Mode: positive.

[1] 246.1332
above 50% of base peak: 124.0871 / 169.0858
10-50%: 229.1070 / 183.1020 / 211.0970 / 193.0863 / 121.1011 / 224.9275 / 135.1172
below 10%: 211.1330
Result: Likely formula C11H16O5 ([M+NH4]+, ion C11H20NO5+). Retention time: 155 s.
Fragment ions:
m/z 121.1011 C9H13+ (C2H7NO5 lost)
m/z 135.1172 C10H15+ (CH5NO5 lost)
m/z 169.0858 C9H13O3+ (C2H7NO2 lost)
m/z 183.1020 C10H15O3+ (CH5NO2 lost)
m/z 193.0863 C11H13O3+ (2 H2O + NH3 lost)
m/z 211.0970 C11H15O4+ (H2O + NH3 lost)
m/z 229.1070 C11H17O5+ (NH3 lost)

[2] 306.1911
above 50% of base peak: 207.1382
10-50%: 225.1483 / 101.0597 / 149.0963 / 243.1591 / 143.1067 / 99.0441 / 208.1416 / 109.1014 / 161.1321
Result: Likely formula C14H24O6 ([M+NH4]+, ion C14H28NO6+). Retention time: 148 s.
Fragment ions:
m/z 99.0441 C5H7O2+
m/z 101.0597 C5H9O2+
m/z 109.1014 C8H13+ (C6H15NO6 lost)
m/z 143.1067 C8H15O2+ (C6H13NO4 lost)
m/z 149.0963 C10H13O+ (C4H15NO5 lost)
m/z 161.1321 C12H17+ (C2H11NO6 lost)
m/z 207.1382 C13H19O2+ (CH9NO4 lost)
m/z 225.1483 C13H21O3+ (CH7NO3 lost)
m/z 243.1591 C13H23O4+ (CH5NO2 lost)

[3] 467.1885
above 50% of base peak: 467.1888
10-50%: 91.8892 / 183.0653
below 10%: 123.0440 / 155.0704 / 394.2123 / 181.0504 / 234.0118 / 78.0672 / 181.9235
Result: Ion formula C21H32NaO10+; adduct and structure open. Another ion of the same compound would help confirm this. Retention time: 149 s.

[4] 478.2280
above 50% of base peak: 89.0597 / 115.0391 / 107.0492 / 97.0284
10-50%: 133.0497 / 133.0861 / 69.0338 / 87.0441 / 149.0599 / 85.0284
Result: [M+NH4]+ of C21H32O11; a weak lead is CC(CCc1ccc(O)cc1)OC1OC(COC2OCC(O)(CO)C2O)C(O)C(O)C1O or something close to it. Class: Fatty Acyls. Retention time: 153 s.
Possible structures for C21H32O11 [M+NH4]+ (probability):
CC(CCc1ccc(O)cc1)OC1OC(COC2OCC(O)(CO)C2O)C(O)C(O)C1O (60%)
CC(CCc1ccc(O)cc1)OC1OC(COC2OC(CO)C(O)C2O)C(O)C(O)C1O (6%)
CC(CCc1ccc(O)cc1)OC1OC(COC2OCC(O)C(O)C2O)C(O)C(O)C1O (3%)
none of these (31%)
Fragment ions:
m/z 69.0338 C4H5O+
m/z 85.0284 C4H5O2+
m/z 87.0441 C4H7O2+
m/z 89.0597 C4H9O2+
m/z 97.0284 C5H5O2+
m/z 107.0492 C7H7O+
m/z 115.0391 C5H7O3+
m/z 133.0497 C5H9O4+
m/z 133.0861 C6H13O3+
m/z 149.0599 C9H9O2+

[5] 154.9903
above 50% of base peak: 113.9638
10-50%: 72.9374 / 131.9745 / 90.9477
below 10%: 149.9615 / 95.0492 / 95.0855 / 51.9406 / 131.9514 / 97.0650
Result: Likely inorganic or metal-containing ion. Retention time: 142 s.

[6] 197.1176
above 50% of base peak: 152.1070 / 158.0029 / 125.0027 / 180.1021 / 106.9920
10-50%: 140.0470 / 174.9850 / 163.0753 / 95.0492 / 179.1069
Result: Ion formula probably C11H17O3+. This scan alone may not settle the call. Some main peaks are unassigned, so the spectrum may be mixed. Retention time: 143 s.

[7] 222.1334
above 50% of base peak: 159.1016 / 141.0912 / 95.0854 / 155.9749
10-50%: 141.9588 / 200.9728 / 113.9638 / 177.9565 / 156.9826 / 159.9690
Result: Likely formula C9H16O5 ([M+NH4]+, ion C9H20NO5+). Retention time: 145 s.

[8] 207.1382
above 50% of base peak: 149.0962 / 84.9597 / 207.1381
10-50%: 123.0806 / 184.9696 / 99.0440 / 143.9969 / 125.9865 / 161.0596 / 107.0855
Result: Likely formula C13H18O2 ([M+H]+, ion C13H19O2+). Retention time: 151 s.
Possible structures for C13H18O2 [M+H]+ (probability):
3,5,5-trimethyl-4-[(E)-3-oxobut-1-enyl]cyclohex-3-en-1-one, CC(=O)C=CC1=C(C)CC(=O)CC1(C)C (7%)
4-Oxo-b-ionone, CC(=O)C=CC1=C(C)C(=O)CCC1(C)C (3%)
none of these (90%)
Fragment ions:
m/z 99.0440 C5H7O2+ (C8H12 lost)
m/z 107.0855 C8H11+ (C5H8O2 lost)
m/z 123.0806 C8H11O+ (C5H8O lost)
m/z 149.0962 C10H13O+ (C3H6O lost)
m/z 207.1381 C13H19O2+ (precursor)

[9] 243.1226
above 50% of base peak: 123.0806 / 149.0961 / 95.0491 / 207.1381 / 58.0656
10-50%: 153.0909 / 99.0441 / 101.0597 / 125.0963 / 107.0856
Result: Likely formula C12H18O5 ([M+H]+, ion C12H19O5+). Retention time: 145 s.
Fragment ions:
m/z 95.0491 C6H7O+ (C6H12O4 lost)
m/z 99.0441 C5H7O2+ (C7H12O3 lost)
m/z 101.0597 C5H9O2+ (C7H10O3 lost)
m/z 107.0856 C8H11+ (C4H8O5 lost)
m/z 123.0806 C8H11O+ (C4H8O4 lost)
m/z 125.0963 C8H13O+ (C4H6O4 lost)
m/z 149.0961 C10H13O+ (C2H6O4 lost)
m/z 153.0909 C9H13O2+ (C3H6O3 lost)

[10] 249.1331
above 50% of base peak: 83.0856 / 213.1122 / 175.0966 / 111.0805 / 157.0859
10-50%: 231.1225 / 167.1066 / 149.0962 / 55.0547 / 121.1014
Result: A weak lead: MG 8:1;O2, C11H20O6, [M+H]+. Retention time: 156 s.
Fragment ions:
m/z 55.0547 C4H7+ (C7H14O6 lost)
m/z 83.0856 C6H11+ (C5H10O6 lost)
m/z 111.0805 C7H11O+ (C4H10O5 lost)
m/z 121.1014 C9H13+ (C2H8O6 lost)
m/z 149.0962 C10H13O+ (CH8O5 lost)
m/z 157.0859 C8H13O3+ (C3H8O3 lost)
m/z 167.1066 C10H15O2+ (CH6O4 lost)
m/z 175.0966 C8H15O4+ (C3H6O2 lost)
m/z 213.1122 C11H17O4+ (2 H2O lost)
m/z 231.1225 C11H19O5+ (H2O lost)

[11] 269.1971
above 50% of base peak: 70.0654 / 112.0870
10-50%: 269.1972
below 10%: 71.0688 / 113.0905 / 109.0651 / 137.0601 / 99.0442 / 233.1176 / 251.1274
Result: Ion formula probably C13H25N4O2+. Retention time: 148 s.
Fragment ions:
m/z 70.0654 C4H8N+ (C9H17N3O2 lost)
m/z 112.0870 C5H10N3+ (C8H15NO2 lost)
m/z 269.1972 C13H25N4O2+ (precursor)

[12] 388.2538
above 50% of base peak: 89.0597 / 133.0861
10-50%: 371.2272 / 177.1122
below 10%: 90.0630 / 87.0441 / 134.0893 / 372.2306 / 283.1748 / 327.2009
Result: [M+NH4]+ of C16H34O9, probably Octaethylene glycol, OCCOCCOCCOCCOCCOCCOCCOCCO. Class: Organooxygen compounds. Retention time: 143 s.
Possible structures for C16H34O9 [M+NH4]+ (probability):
Octaethylene glycol, OCCOCCOCCOCCOCCOCCOCCOCCO (90%)
none of these (10%)
Fragment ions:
m/z 87.0441 C4H7O2+
m/z 89.0597 C4H9O2+
m/z 133.0861 C6H13O3+
m/z 177.1122 C8H17O4+
m/z 371.2272 C16H35O9+ (NH3 lost)

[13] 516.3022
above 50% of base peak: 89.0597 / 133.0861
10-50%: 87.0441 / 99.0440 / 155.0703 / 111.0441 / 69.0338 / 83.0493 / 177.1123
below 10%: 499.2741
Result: Ion formula probably C22H46NO12+. Retention time: 154 s.
Possible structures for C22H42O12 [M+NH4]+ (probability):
OCCOCCOCCOCCOC1COC2C(OCCOCCOCCOCCO)COC12 (28%)
O=C(CCCCC(=O)OCCOCCOCCOCCO)OCCOCCOCCOCCO (6%)
OCCOCCOCCOCCOCCOC1COC2C(OCCOCCOCCO)COC12 (in silico) (3%)
none of these (63%)
Fragment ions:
m/z 69.0338 C4H5O+
m/z 83.0493 C5H7O+
m/z 87.0441 C4H7O2+
m/z 89.0597 C4H9O2+
m/z 99.0440 C5H7O2+
m/z 111.0441 C6H7O2+
m/z 133.0861 C6H13O3+
m/z 155.0703 C8H11O3+
m/z 177.1123 C8H17O4+
m/z 499.2741 C22H43O12+ (NH3 lost)

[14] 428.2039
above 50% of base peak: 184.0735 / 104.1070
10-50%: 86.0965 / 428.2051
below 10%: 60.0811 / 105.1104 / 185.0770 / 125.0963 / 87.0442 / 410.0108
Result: Probably LPC 9:1;O2, C17H34NO9P, as [M+H]+. Retention time: 154 s.
Fragment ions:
m/z 60.0811 C3H10N+
m/z 86.0965 C5H12N+
m/z 104.1070 C5H14NO+
m/z 125.0963 C8H13O+
m/z 184.0735 C5H15NO4P+
m/z 428.2051 C17H35NO9P+ (precursor)

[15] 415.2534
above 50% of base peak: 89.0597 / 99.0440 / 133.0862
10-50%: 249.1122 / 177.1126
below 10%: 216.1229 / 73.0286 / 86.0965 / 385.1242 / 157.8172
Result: [M+H]+ of C18H38O10, probably Nonaethylene glycol, OCCOCCOCCOCCOCCOCCOCCOCCOCCO. Retention time: 152 s.
Possible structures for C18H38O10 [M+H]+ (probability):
Nonaethylene glycol, OCCOCCOCCOCCOCCOCCOCCOCCOCCO (77%)
none of these (23%)
Fragment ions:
m/z 73.0286 C3H5O2+
m/z 89.0597 C4H9O2+
m/z 99.0440 C5H7O2+
m/z 133.0862 C6H13O3+
m/z 177.1126 C8H17O4+

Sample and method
Species: Homo sapiens
Instrument: Q Exactive
Material: stool
Clinical group: schizophrenia
Method: positive mode, Q Exactive
Title: Schizophrenia and aging study
MassIVE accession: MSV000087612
